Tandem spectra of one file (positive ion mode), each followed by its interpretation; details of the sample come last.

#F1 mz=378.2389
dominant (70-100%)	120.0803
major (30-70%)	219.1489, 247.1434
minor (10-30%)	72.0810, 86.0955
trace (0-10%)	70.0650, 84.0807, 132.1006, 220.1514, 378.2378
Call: [M+H]+ of C20H31N3O4; a weak lead is Phe-Leu-Val, CC(C)CC(NC(=O)C(N)Cc1ccccc1)C(=O)NC(C(=O)O)C(C)C or something close to it. Likely class: Polypeptides. RT 408 s.
Peak formulas, by exact mass: 378.2378: precursor | 247.1434: C14H19N2O2+ | 219.1489: C13H19N2O+ | 120.0803: C8H10N+ | 86.0955: C5H12N+ | 84.0807: C5H10N+ | 72.0810: C4H10N+ | 70.0650: C4H8N+

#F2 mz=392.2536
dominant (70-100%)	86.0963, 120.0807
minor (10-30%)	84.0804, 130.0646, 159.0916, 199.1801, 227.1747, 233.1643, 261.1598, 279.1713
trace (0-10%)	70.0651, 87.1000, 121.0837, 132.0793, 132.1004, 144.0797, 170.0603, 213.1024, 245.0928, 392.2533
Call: [M+H]+ of C21H33N3O4; a weak lead is Leu-Ile-Phe, CCC(C)C(NC(=O)C(N)CC(C)C)C(=O)NC(Cc1ccccc1)C(=O)O or something close to it. RT 415 s.
Ranked candidates for C21H33N3O4 [M+H]+: Leu-Leu-Phe, CC(C)CC(N)C(=O)NC(CC(C)C)C(=O)NC(Cc1ccccc1)C(=O)O: 14% | Ile-Leu-Phe, CCC(C)C(N)C(=O)NC(CC(C)C)C(=O)NC(Cc1ccccc1)C(=O)O: 5% | Ile-Ile-Phe, CCC(C)C(N)C(=O)NC(C(=O)NC(Cc1ccccc1)C(=O)O)C(C)CC: 4% | Leu-Ile-Phe, CCC(C)C(NC(=O)C(N)CC(C)C)C(=O)NC(Cc1ccccc1)C(=O)O: 3% | something else: 74%
Peak formulas, by exact mass: 392.2533: precursor | 279.1713: C15H23N2O3+ | 261.1598: C15H21N2O2+ | 233.1643: C14H21N2O+ | 227.1747: C12H23N2O2+ | 213.1024: C13H13N2O+ | 199.1801: C11H23N2O+ | 170.0603: C11H8NO+ | 159.0916: C10H11N2+ | 130.0646: C9H8N+ | 120.0807: C8H10N+ | 86.0963: C5H12N+ | 84.0804: C5H10N+ | 70.0651: C4H8N+

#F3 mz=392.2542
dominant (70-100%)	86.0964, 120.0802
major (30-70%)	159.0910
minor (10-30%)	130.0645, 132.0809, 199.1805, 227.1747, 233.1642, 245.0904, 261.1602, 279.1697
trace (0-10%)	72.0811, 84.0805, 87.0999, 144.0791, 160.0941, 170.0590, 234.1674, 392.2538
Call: [M+H]+ of C21H33N3O4; a weak lead is Phe-Leu-Ile, CCC(C)C(NC(=O)C(CC(C)C)NC(=O)C(N)Cc1ccccc1)C(=O)O or something close to it. Likely class: Polypeptides. A better scan would help confirm this. RT 416 s.
Peak formulas, by exact mass: 392.2538: precursor | 279.1697: C15H23N2O3+ | 261.1602: C15H21N2O2+ | 233.1642: C14H21N2O+ | 227.1747: C12H23N2O2+ | 199.1805: C11H23N2O+ | 170.0590: C11H8NO+ | 159.0910: C10H11N2+ | 132.0809: C9H10N+ | 130.0645: C9H8N+ | 120.0802: C8H10N+ | 86.0964: C5H12N+ | 84.0805: C5H10N+ | 72.0811: C4H10N+

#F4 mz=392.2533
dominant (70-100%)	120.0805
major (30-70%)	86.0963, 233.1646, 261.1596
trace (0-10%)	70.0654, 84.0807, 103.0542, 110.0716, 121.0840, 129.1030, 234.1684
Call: [M+H]+ of C21H33N3O4; a weak lead is Phe-Leu-Ile, CCC(C)C(NC(=O)C(CC(C)C)NC(=O)C(N)Cc1ccccc1)C(=O)O or something close to it. Likely class: Polypeptides. RT 428 s.
Peak formulas, by exact mass: 261.1596: C15H21N2O2+ | 233.1646: C14H21N2O+ | 129.1030: C6H13N2O+ | 120.0805: C8H10N+ | 110.0716: C5H8N3+ | 103.0542: C8H7+ | 86.0963: C5H12N+ | 84.0807: C5H10N+ | 70.0654: C4H8N+

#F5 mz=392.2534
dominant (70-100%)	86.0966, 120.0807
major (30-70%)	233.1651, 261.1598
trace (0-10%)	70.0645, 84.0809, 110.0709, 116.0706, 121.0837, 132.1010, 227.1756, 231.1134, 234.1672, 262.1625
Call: [M+H]+ of C21H33N3O4; a weak lead is Phe-Leu-Ile, CCC(C)C(NC(=O)C(CC(C)C)NC(=O)C(N)Cc1ccccc1)C(=O)O or something close to it. Likely class: Polypeptides. RT 429 s.
Peak formulas, by exact mass: 261.1598: C15H21N2O2+ | 233.1651: C14H21N2O+ | 231.1134: C13H15N2O2+ | 227.1756: C12H23N2O2+ | 132.1010: C6H14NO2+ | 120.0807: C8H10N+ | 116.0706: C5H10NO2+ | 110.0709: C5H8N3+ | 86.0966: C5H12N+ | 84.0809: C5H10N+ | 70.0645: C4H8N+

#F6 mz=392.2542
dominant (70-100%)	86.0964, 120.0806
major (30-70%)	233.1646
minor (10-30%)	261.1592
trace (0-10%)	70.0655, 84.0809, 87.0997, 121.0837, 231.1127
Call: [M+H]+ of C21H33N3O4; a weak lead is Phe-Leu-Ile, CCC(C)C(NC(=O)C(CC(C)C)NC(=O)C(N)Cc1ccccc1)C(=O)O or something close to it. RT 431 s.
Peak formulas, by exact mass: 261.1592: C15H21N2O2+ | 233.1646: C14H21N2O+ | 231.1127: C13H15N2O2+ | 120.0806: C8H10N+ | 86.0964: C5H12N+ | 84.0809: C5H10N+ | 70.0655: C4H8N+

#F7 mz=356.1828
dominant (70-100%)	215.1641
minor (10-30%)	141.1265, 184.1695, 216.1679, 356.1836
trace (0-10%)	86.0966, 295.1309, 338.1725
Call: Tentatively the lipid LPE 9:0 (C14H30NO7P, [M+H]+). RT 489 s.
Peak formulas, by exact mass: 356.1836: precursor | 338.1725: C14H29NO6P+ (H2O lost) | 295.1309: C12H24O6P+ (C2H7NO lost) | 215.1641: C12H23O3+ | 184.1695: C11H22NO+ | 141.1265: C9H17O+ | 86.0966: C5H12N+

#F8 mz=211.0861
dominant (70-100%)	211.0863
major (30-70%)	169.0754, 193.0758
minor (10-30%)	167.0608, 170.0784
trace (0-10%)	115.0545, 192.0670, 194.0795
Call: Likely 1-acetyl beta carboline, CC(=O)c1nccc2c1[nH]c1ccccc12 (C13H10N2O, [M+H]+). RT 500 s.
Ranked candidates for C13H10N2O [M+H]+: 1-acetyl beta carboline, CC(=O)c1nccc2c1[nH]c1ccccc12: 70% | something else: 30%
Peak formulas, by exact mass: 211.0863: precursor | 193.0758: C13H9N2+ (H2O lost) | 169.0754: C11H9N2+ (C2H2O lost) | 167.0608: C11H7N2+ (C2H4O lost) | 115.0545: C9H7+ (C4H4N2O lost)

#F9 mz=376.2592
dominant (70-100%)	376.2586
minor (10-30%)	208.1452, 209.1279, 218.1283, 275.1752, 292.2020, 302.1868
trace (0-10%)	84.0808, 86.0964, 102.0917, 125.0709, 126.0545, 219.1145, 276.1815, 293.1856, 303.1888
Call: Likely CC(C)(C)C(=O)Nc1cc(NC(=O)C(C)(C)C)cc(NC(=O)C(C)(C)C)c1 (C21H33N3O3, [M+H]+). Likely class: Benzene and substituted derivatives. RT 580 s.
Ranked candidates for C21H33N3O3 [M+H]+: CC(C)(C)C(=O)Nc1cc(NC(=O)C(C)(C)C)cc(NC(=O)C(C)(C)C)c1: 70% | something else: 30%
Peak formulas, by exact mass: 376.2586: precursor | 302.1868: C17H24N3O2+ (C4H10O lost) | 293.1856: C16H25N2O3+ (C5H9N lost) | 292.2020: C16H26N3O2+ (C5H8O lost) | 275.1752: C16H23N2O2+ | 218.1283: C12H16N3O+ | 209.1279: C11H17N2O2+ | 208.1452: C11H18N3O+ | 126.0545: C6H8NO2+ | 125.0709: C6H9N2O+ | 102.0917: C5H12NO+ | 86.0964: C5H12N+ | 84.0808: C5H10N+

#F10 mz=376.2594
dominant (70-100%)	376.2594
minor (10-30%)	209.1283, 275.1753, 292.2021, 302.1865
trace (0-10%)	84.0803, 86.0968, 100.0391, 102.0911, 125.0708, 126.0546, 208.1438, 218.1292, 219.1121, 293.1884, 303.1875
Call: [M+H]+ of C21H33N3O3; best candidate, uncertain: CC(C)(C)C(=O)Nc1cc(NC(=O)C(C)(C)C)cc(NC(=O)C(C)(C)C)c1. Likely class: Benzene and substituted derivatives. RT 581 s.
Ranked candidates for C21H33N3O3 [M+H]+: CC(C)(C)C(=O)Nc1cc(NC(=O)C(C)(C)C)cc(NC(=O)C(C)(C)C)c1: 70% | something else: 30%
Peak formulas, by exact mass: 376.2594: precursor | 302.1865: C17H24N3O2+ (C4H10O lost) | 292.2021: C16H26N3O2+ (C5H8O lost) | 275.1753: C16H23N2O2+ | 219.1121: C12H15N2O2+ | 218.1292: C12H16N3O+ | 209.1283: C11H17N2O2+ | 208.1438: C11H18N3O+ | 126.0546: C6H8NO2+ | 125.0708: C6H9N2O+ | 102.0911: C5H12NO+ | 100.0391: C4H6NO2+ | 86.0968: C5H12N+ | 84.0803: C5H10N+

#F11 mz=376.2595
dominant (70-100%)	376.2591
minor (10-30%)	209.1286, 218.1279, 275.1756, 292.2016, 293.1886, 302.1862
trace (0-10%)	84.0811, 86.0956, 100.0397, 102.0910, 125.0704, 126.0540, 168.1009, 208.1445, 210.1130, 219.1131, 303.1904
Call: [M+H]+ of C21H33N3O3; best candidate, uncertain: CC(C)(C)C(=O)Nc1cc(NC(=O)C(C)(C)C)cc(NC(=O)C(C)(C)C)c1. RT 583 s.
Ranked candidates for C21H33N3O3 [M+H]+: CC(C)(C)C(=O)Nc1cc(NC(=O)C(C)(C)C)cc(NC(=O)C(C)(C)C)c1: 70% | something else: 30%
Peak formulas, by exact mass: 376.2591: precursor | 302.1862: C17H24N3O2+ (C4H10O lost) | 292.2016: C16H26N3O2+ (C5H8O lost) | 275.1756: C16H23N2O2+ | 219.1131: C12H15N2O2+ | 218.1279: C12H16N3O+ | 210.1130: C11H16NO3+ | 209.1286: C11H17N2O2+ | 208.1445: C11H18N3O+ | 168.1009: C9H14NO2+ | 126.0540: C6H8NO2+ | 125.0704: C6H9N2O+ | 102.0910: C5H12NO+ | 100.0397: C4H6NO2+ | 86.0956: C5H12N+ | 84.0811: C5H10N+

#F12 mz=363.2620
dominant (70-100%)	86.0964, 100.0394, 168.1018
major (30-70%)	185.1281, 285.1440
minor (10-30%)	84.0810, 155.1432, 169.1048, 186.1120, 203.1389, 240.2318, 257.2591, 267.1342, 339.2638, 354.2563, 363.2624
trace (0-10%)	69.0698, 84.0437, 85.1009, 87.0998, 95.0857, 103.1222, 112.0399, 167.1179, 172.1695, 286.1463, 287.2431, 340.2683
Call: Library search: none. No confident formula. By mass alone: 167.1179 C9H15N2O+, 155.1432 C10H19O+, 112.0399 C5H6NO2+, 103.1222 C5H15N2+, 100.0394 C4H6NO2+, 95.0857 C7H11+, 86.0964 C5H12N+, 84.0810 C5H10N+, 69.0698 C5H9+. Often a marker: 86.0964 (leucine or isoleucine immonium); isomers are possible. RT 587 s.

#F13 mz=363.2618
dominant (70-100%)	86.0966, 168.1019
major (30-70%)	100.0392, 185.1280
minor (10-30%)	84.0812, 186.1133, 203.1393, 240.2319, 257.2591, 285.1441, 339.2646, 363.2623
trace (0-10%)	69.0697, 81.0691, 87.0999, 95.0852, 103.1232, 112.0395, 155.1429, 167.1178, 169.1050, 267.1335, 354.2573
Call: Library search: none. No confident formula. By mass alone: 155.1429 C10H19O+, 112.0395 C5H6NO2+, 103.1232 C5H15N2+, 100.0392 C4H6NO2+, 86.0966 C5H12N+, 84.0812 C5H10N+. Often a marker: 86.0966 (leucine or isoleucine immonium), 84.0812 (lysine or pipecolate immonium); isomers are possible. RT 588 s.

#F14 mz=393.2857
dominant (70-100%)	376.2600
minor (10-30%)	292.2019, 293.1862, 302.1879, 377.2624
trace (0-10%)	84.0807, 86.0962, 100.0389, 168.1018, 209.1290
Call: [M+NH4]+ of C21H33N3O3; best candidate, uncertain: CC(C)(C)C(=O)Nc1cc(NC(=O)C(C)(C)C)cc(NC(=O)C(C)(C)C)c1. RT 588 s.
Ranked candidates for C21H33N3O3 [M+NH4]+: CC(C)(C)C(=O)Nc1cc(NC(=O)C(C)(C)C)cc(NC(=O)C(C)(C)C)c1: 65% | N-[3,5-bis(2-methylbutanoylamino)phenyl]-2-methylbutanamide, CCC(C)C(=O)Nc1cc(NC(=O)C(C)CC)cc(NC(=O)C(C)CC)c1: 5% | something else: 30%
Peak formulas, by exact mass: 376.2600: C21H34N3O3+ (NH3 lost) | 302.1879: C19H26O3+• | 293.1862: C16H25N2O3+ | 292.2019: C16H26N3O2+ | 209.1290: C11H17N2O2+ | 168.1018: C9H14NO2+ | 100.0389: C4H6NO2+ | 86.0962: C5H12N+ | 84.0807: C5H10N+

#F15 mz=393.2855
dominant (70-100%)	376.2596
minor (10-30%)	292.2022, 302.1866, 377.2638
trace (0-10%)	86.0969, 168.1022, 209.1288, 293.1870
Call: [M+NH4]+ of C21H33N3O3; best candidate, uncertain: CC(C)(C)C(=O)Nc1cc(NC(=O)C(C)(C)C)cc(NC(=O)C(C)(C)C)c1. Likely class: Benzene and substituted derivatives. RT 590 s.
Ranked candidates for C21H33N3O3 [M+NH4]+: CC(C)(C)C(=O)Nc1cc(NC(=O)C(C)(C)C)cc(NC(=O)C(C)(C)C)c1: 66% | N-[3,5-bis(2-methylbutanoylamino)phenyl]-2-methylbutanamide, CCC(C)C(=O)Nc1cc(NC(=O)C(C)CC)cc(NC(=O)C(C)CC)c1: 5% | something else: 29%
Peak formulas, by exact mass: 376.2596: C21H34N3O3+ (NH3 lost) | 302.1866: C19H26O3+• | 293.1870: C16H25N2O3+ | 292.2022: C16H26N3O2+ | 209.1288: C11H17N2O2+ | 168.1022: C9H14NO2+ | 86.0969: C5H12N+

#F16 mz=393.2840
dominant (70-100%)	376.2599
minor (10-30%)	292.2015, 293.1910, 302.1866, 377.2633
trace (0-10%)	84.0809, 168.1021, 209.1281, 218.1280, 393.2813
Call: [M+NH4]+ of C21H33N3O3; best candidate, uncertain: CC(C)(C)C(=O)Nc1cc(NC(=O)C(C)(C)C)cc(NC(=O)C(C)(C)C)c1. RT 591 s.
Ranked candidates for C21H33N3O3 [M+NH4]+: CC(C)(C)C(=O)Nc1cc(NC(=O)C(C)(C)C)cc(NC(=O)C(C)(C)C)c1: 67% | N-[3,5-bis(2-methylbutanoylamino)phenyl]-2-methylbutanamide, CCC(C)C(=O)Nc1cc(NC(=O)C(C)CC)cc(NC(=O)C(C)CC)c1: 5% | something else: 28%
Peak formulas, by exact mass: 393.2813: precursor | 376.2599: C21H34N3O3+ (NH3 lost) | 302.1866: C19H26O3+• | 292.2015: C16H26N3O2+ | 218.1280: C12H16N3O+ | 209.1281: C11H17N2O2+ | 168.1021: C9H14NO2+

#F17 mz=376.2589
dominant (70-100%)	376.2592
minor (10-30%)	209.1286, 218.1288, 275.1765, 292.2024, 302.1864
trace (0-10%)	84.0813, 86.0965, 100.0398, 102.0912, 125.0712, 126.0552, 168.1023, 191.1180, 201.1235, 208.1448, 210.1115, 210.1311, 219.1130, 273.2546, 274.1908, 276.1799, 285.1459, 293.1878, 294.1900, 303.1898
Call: Likely CC(C)(C)C(=O)Nc1cc(NC(=O)C(C)(C)C)cc(NC(=O)C(C)(C)C)c1 (C21H33N3O3, [M+H]+). Likely class: Benzene and substituted derivatives. RT 595 s.
Ranked candidates for C21H33N3O3 [M+H]+: CC(C)(C)C(=O)Nc1cc(NC(=O)C(C)(C)C)cc(NC(=O)C(C)(C)C)c1: 71% | something else: 29%
Peak formulas, by exact mass: 376.2592: precursor | 302.1864: C17H24N3O2+ (C4H10O lost) | 293.1878: C19H23N3+• | 292.2024: C16H26N3O2+ (C5H8O lost) | 275.1765: C16H23N2O2+ | 274.1908: C16H24N3O+ | 219.1130: C12H15N2O2+ | 218.1288: C12H16N3O+ | 210.1115: C11H16NO3+ | 209.1286: C11H17N2O2+ | 208.1448: C11H18N3O+ | 201.1235: C9H17N2O3+ | 191.1180: C11H15N2O+ | 168.1023: C9H14NO2+ | 126.0552: C6H8NO2+ | 125.0712: C6H9N2O+ | 102.0912: C5H12NO+ | 100.0398: C4H6NO2+ | 86.0965: C5H12N+ | 84.0813: C5H10N+

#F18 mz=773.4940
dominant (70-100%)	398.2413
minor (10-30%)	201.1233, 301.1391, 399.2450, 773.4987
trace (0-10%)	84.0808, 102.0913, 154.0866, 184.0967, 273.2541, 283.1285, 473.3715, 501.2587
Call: [2M+Na]+ of C21H33N3O3; best candidate, uncertain: CC(C)(C)C(=O)Nc1cc(NC(=O)C(C)(C)C)cc(NC(=O)C(C)(C)C)c1. Another ion of the same compound would help confirm this. RT 596 s.
Peak formulas, by exact mass: 773.4987: precursor | 201.1233: C9H17N2O3+ | 84.0808: C5H10N+

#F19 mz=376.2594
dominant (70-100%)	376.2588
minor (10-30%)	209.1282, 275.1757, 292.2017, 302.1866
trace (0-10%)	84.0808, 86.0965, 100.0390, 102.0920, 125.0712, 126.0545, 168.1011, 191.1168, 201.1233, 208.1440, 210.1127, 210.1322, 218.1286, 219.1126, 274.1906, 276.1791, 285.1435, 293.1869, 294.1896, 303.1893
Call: Likely CC(C)(C)C(=O)Nc1cc(NC(=O)C(C)(C)C)cc(NC(=O)C(C)(C)C)c1 (C21H33N3O3, [M+H]+). Likely class: Benzene and substituted derivatives. RT 597 s.
Ranked candidates for C21H33N3O3 [M+H]+: CC(C)(C)C(=O)Nc1cc(NC(=O)C(C)(C)C)cc(NC(=O)C(C)(C)C)c1: 71% | something else: 29%
Peak formulas, by exact mass: 376.2588: precursor | 302.1866: C17H24N3O2+ (C4H10O lost) | 293.1869: C16H25N2O3+ (C5H9N lost) | 292.2017: C16H26N3O2+ (C5H8O lost) | 275.1757: C16H23N2O2+ | 274.1906: C16H24N3O+ | 219.1126: C12H15N2O2+ | 218.1286: C12H16N3O+ | 210.1127: C11H16NO3+ | 209.1282: C11H17N2O2+ | 208.1440: C11H18N3O+ | 201.1233: C9H17N2O3+ | 191.1168: C11H15N2O+ | 168.1011: C9H14NO2+ | 126.0545: C6H8NO2+ | 125.0712: C6H9N2O+ | 102.0920: C5H12NO+ | 100.0390: C4H6NO2+ | 86.0965: C5H12N+ | 84.0808: C5H10N+

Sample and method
Organisms in the study include: Burkholderia thailandensis E264, Vibrio coralliilyticus, Pseudoalteromonas
Acquired on: impact II
Preparation in this study: Ethyl acetate extraction of cultures (solid phase extraction C18 for Burkholderia); reverse phase C18 LC-MS on a Bruker impact II, positive electrospray; sulfadimethoxine internal standard.
Extract: dried (lyophilized) material
Material: bacterial culture from coral isolate
